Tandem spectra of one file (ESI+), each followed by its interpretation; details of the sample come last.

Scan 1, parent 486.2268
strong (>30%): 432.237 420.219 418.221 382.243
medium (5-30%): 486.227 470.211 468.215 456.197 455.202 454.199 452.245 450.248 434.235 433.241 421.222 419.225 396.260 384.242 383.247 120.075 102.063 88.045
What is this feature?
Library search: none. No formula scored well. Mass differences fit CH4O to 454.199, HCl to 450.248. Eluted at 242 s.

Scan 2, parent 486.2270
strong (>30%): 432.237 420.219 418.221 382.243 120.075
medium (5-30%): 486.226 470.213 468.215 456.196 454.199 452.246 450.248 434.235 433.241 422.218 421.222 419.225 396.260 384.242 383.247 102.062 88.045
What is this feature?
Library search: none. No formula scored well. Mass differences fit CH4O to 454.199, HCl to 450.248. Eluted at 243 s.

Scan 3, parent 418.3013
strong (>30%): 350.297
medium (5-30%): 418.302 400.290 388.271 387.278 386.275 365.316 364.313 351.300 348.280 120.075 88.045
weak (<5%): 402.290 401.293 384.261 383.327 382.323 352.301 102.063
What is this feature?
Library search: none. No formula scored well. Mass differences fit H2O to 400.290, CH4O to 386.275. Eluted at 252 s.

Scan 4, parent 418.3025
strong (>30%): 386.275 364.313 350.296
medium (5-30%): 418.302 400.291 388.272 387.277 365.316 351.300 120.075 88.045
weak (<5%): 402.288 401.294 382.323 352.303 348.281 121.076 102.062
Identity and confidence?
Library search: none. No formula scored well. Mass differences fit H2O to 400.291, CH4O to 386.275. Eluted at 254 s.

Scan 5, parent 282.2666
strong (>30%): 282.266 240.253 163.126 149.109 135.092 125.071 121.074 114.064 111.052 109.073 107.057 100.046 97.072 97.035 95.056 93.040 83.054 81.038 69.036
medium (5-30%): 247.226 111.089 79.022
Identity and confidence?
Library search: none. No formula scored well. Eluted at 255 s.

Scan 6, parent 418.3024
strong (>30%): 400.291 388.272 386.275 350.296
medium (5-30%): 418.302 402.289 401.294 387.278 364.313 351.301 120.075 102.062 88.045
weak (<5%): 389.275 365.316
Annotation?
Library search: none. No formula scored well. Mass differences fit H2O to 400.291, CH4O to 386.275. Eluted at 255 s.

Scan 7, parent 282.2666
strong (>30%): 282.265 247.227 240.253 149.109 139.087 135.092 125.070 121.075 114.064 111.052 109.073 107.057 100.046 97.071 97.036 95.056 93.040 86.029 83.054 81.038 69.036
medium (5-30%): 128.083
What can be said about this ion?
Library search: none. No formula scored well. Eluted at 258 s.

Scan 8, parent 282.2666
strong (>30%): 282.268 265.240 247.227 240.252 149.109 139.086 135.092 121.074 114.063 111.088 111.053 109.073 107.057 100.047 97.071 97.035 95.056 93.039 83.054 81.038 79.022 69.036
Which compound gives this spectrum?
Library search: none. No formula scored well. Mass differences fit NH3 to 265.240. Eluted at 260 s.

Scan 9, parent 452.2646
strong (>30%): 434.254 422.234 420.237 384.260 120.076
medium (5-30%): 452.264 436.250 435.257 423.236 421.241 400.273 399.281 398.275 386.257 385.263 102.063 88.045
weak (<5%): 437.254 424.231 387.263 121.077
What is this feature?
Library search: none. No formula scored well. Mass differences fit H2O to 434.254, CH4O to 420.237. Eluted at 266 s.

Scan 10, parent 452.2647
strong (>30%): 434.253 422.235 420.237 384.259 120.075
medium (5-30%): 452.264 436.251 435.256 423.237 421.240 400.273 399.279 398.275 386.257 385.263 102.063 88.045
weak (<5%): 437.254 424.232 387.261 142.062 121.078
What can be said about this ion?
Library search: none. No formula scored well. Mass differences fit H2O to 434.253, CH4O to 420.237. Eluted at 269 s.

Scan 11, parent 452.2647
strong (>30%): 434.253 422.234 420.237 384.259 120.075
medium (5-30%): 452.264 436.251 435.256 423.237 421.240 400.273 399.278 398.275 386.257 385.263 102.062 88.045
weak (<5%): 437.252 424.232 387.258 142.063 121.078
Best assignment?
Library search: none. No formula scored well. Mass differences fit H2O to 434.253, CH4O to 420.237. Eluted at 271 s.

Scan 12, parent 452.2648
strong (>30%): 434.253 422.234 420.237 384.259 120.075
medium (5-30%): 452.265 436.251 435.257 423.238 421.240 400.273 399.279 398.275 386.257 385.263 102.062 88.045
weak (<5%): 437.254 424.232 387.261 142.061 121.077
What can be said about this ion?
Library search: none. No formula scored well. Mass differences fit H2O to 434.253, CH4O to 420.237. Eluted at 272 s.

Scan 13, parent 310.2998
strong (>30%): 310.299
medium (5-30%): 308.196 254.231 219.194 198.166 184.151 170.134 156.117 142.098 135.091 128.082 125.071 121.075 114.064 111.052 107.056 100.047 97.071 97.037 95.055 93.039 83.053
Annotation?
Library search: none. No formula scored well. Eluted at 282 s.

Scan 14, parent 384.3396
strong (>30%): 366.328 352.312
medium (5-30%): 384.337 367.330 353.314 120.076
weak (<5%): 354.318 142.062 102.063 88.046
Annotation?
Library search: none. No formula scored well. Mass differences fit H2O to 366.328, CH4O to 352.312. Eluted at 291 s.

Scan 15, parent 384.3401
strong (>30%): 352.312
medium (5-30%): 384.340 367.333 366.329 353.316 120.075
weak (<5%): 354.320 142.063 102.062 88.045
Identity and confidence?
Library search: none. No formula scored well. Mass differences fit H2O to 366.329, CH4O to 352.312. Eluted at 292 s.

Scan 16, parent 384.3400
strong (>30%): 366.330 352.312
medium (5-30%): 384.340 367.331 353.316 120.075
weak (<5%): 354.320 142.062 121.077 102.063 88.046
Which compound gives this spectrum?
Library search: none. No formula scored well. Mass differences fit H2O to 366.330, CH4O to 352.312. Eluted at 295 s.

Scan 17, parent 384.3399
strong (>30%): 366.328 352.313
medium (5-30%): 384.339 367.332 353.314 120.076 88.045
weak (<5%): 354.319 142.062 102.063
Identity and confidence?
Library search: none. No formula scored well. Mass differences fit H2O to 366.328, CH4O to 352.313. Eluted at 297 s.

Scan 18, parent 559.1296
strong (>30%): 559.129 [C26H25ClN6NaO3S+ precursor]
medium (5-30%): 557.385 357.060 356.065 301.051 227.025 225.042 224.051 223.049
weak (<5%): 466.198 398.275 358.060 299.047 293.142 287.991 159.094 [C9H16Cl+]
Annotation?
Tentative composition C26H25ClN6NaO3S+. A better scan would help confirm this. Eluted at 299 s.
Possible structures for C26H25ClN6O3S [M+Na]+ (probability): 8% N#CCCN(C1CCCC1)S(=O)(=O)c1ccc(Nc2ncc3c(n2)-c2ccc(Cl)cc2NC(=O)C3)cc1 | 3% [C-]#[N+]CCN(C1CCCC1)S(=O)(=O)c1ccc(Nc2ncc3c(n2)-c2ccc(Cl)cc2NC(=O)C3)cc1 | 89% not listed

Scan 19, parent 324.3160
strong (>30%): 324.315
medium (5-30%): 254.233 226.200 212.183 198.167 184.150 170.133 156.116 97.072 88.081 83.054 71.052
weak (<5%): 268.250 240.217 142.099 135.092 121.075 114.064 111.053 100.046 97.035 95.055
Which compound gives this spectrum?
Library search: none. No formula scored well. Eluted at 300 s.

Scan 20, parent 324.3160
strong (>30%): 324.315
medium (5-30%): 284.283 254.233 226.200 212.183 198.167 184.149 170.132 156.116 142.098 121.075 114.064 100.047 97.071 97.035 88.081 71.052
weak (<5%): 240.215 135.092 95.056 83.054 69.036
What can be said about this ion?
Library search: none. No formula scored well. Eluted at 302 s.

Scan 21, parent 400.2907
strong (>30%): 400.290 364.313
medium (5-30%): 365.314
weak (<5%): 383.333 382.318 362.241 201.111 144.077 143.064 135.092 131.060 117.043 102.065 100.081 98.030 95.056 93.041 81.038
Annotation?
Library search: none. No formula scored well. Mass differences fit HCl to 364.313. By mass alone: 144.077 C5H10N3O2+, 131.060 C8H7N2+. Eluted at 309 s.

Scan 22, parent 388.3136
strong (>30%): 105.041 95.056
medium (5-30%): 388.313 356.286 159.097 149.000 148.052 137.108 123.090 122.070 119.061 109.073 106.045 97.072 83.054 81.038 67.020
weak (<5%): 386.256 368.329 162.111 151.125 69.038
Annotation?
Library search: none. No formula scored well. Mass differences fit CH4O to 356.286. By mass alone: 137.108 C8H13N2+. Eluted at 312 s.

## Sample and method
Organism or sample type: Moorena bouillonii
Instrument: impact HD
Study design: Crude extracts of field-collected -cultured Moorena bouillonii and related Lyngbya cyanobacteria from many tropical sites were profiled by LC-MS/MS for molecular networking. Samples include QC and analysis blanks; sites include shrimp-associated and non-associated collections.
Material: cyanobacterial biomass
Setting: Paracel Islands
Shrimp association: shrimp
Latitude and longitude as deposited: 16.85 N, 112.35 E
Extract: dichloromethane-methanol (2:1)
Data set: Moorena bouillonii extracts
Keywords: Cyanobacterium, Moorena bouillonii
